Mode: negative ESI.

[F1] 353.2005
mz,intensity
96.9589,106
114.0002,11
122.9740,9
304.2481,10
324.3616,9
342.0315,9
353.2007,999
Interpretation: Tentative composition C16H33O6S-. A better scan would help confirm this. (p = 0.75). Retention time: 1.1 min. Energy setting: 30.

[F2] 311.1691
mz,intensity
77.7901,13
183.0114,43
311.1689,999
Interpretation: Likely formula C17H28O3S ([M-H]-, ion C17H27O3S-). A better scan would help confirm this. (p = 0.71). Retention time: 1.1 min. Energy setting: 30.
Chance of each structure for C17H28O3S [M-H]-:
4-undecan-2-ylbenzenesulfonic acid, CCCCCCCCCC(C)c1ccc(S(=O)(=O)O)cc1 0.19
4-undecylbenzenesulfonic acid, CCCCCCCCCCCc1ccc(S(=O)(=O)O)cc1 0.08
4-undecan-3-ylbenzenesulfonic acid, CCCCCCCCC(CC)c1ccc(S(=O)(=O)O)cc1 0.03
not listed 0.70

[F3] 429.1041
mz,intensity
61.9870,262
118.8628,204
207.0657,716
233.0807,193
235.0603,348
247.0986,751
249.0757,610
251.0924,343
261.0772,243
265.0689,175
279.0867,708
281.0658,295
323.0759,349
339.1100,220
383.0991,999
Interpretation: Candidate ion formulas, none certain: C19H17N4O8- (score 0.12, explains 90%). Retention time: 1.4 min. Energy setting: 30.

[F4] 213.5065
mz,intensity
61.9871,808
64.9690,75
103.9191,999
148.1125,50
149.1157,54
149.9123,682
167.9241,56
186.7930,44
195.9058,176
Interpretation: Reads as inorganic or metal-containing ion. (p = 0.80) The spectrum may be mixed. Retention time: 2.2 min. Energy setting: 30.

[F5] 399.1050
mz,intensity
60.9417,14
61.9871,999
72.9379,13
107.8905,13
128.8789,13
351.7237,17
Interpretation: Candidate ion formulas, none certain: C16H19N2O10- (score 0.24, explains 63%). Retention time: 2.4 min. Energy setting: 30.

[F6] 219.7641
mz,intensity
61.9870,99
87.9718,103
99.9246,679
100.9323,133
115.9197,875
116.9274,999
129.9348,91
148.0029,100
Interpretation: Reads as inorganic or metal-containing ion. (p = 0.65). Retention time: 3.6 min. Energy setting: 30.

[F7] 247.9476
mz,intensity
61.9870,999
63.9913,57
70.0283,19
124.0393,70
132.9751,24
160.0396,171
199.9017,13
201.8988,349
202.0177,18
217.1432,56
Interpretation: Reads as inorganic or metal-containing ion. (p = 0.80). Retention time: 3.8 min. Energy setting: 30.

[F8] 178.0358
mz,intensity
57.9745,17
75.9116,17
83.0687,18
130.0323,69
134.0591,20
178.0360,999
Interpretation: Candidate ion formulas, none certain: C6H12NOS2- (score 0.21, explains 49%). Mass differences fit CH4S to 130.0323. Retention time: 5.7 min. Energy setting: 30.

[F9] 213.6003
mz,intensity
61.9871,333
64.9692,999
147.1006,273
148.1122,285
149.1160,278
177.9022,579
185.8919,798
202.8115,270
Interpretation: Reads as inorganic or metal-containing ion. (p = 0.65). Retention time: 5.8 min. Energy setting: 30.

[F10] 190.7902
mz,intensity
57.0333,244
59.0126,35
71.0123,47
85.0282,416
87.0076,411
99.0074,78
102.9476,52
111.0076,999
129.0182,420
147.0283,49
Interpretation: Unassigned. Retention time: 6.2 min. Energy setting: 30.

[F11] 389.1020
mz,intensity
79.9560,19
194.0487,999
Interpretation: Tentative composition C12H25N2O8S2-. (p = 0.82). Retention time: 6.3 min. Energy setting: 30.

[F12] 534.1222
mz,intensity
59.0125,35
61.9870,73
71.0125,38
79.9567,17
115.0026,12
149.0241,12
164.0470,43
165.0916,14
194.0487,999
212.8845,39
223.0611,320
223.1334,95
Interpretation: Candidate ion formulas, none certain: C28H24NO8S- (score 0.25, explains 94%). Retention time: 6.3 min. Energy setting: 30.

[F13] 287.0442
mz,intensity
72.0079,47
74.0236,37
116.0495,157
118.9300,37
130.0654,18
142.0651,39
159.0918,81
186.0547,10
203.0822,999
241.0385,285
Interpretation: Candidate ion formulas, none certain: C11H12ClN2O5- (score 0.31, explains 94%). Mass differences fit CH2O2 to 241.0385. Low-mass fragments fit 116.0495 C8H6N-. Retention time: 6.7 min. Energy setting: 30.

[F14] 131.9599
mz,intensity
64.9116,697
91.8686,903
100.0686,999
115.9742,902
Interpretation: Reads as inorganic or metal-containing ion. (p = 0.65). Retention time: 6.8 min. Energy setting: 30.

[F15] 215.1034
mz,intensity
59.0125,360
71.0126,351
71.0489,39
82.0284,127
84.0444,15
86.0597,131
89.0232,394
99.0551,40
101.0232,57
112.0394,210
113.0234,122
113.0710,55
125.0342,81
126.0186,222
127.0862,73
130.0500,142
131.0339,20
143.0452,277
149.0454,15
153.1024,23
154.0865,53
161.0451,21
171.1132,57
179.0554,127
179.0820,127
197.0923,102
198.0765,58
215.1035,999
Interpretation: Tentative composition C9H15N2O4-. (p = 0.80) The spectrum may be mixed. Retention time: 7.3 min. Energy setting: 30.

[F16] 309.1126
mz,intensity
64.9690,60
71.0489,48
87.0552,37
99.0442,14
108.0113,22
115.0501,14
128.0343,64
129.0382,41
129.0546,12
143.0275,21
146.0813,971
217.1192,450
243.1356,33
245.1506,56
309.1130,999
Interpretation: Candidate ion formulas, none certain: C11H21N2O6S- (score 0.62, explains 95%). Top candidate: [M-H]- of C11H22N2O6S. Low-mass fragments fit 146.0813 C6H12NO3-, 128.0343 C5H6NO3-. Retention time: 7.6 min. Energy setting: 30.

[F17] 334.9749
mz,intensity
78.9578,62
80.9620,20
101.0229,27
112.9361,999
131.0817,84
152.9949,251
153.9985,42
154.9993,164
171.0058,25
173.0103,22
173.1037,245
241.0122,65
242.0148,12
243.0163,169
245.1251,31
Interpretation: Candidate ion formulas, none certain: C8H7N4O7S2- (score 0.09, explains 71%). The spectrum may be mixed. Retention time: 9.8 min. Energy setting: 30.

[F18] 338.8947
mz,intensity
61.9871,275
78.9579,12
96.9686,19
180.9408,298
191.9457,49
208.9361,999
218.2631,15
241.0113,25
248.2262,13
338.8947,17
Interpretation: Reads as inorganic or metal-containing ion. (p = 0.80). Retention time: 10.3 min. Energy setting: 30.

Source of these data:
Source: Arabidopsis thaliana
MS platform: Thermo Q Exactive HF hybrid Orbitrap
Material: plant tissue
Method: HILIC amide, negative mode
Study: Arabidopsis Nit1 knockout metabolomics
Repository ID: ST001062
